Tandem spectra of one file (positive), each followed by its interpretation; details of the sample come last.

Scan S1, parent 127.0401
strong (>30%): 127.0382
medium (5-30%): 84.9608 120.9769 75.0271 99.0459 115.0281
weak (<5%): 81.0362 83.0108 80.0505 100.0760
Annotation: Likely inorganic or metal-containing ion. A better scan would help confirm this. RT = 41 s

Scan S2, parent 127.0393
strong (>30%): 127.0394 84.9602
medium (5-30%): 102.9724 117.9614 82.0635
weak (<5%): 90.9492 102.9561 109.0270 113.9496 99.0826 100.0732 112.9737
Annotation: Ion formula probably C6H7O3+. A better scan would help confirm this. RT = 36 s

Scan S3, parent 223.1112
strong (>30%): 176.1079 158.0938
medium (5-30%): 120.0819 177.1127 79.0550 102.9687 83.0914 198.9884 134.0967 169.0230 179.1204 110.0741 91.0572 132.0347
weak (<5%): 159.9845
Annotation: Ion formula probably C8H19N2O3S+. This ion alone may not settle the call. RT = 40 s

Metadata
Species: Homo sapiens
Instrument: impact
Time: day 6
Clinical group: healthy
Method: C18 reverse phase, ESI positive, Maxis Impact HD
Extract: ethanol-water (9:1)
Material: feces
Dataset: Malawi Legume Study
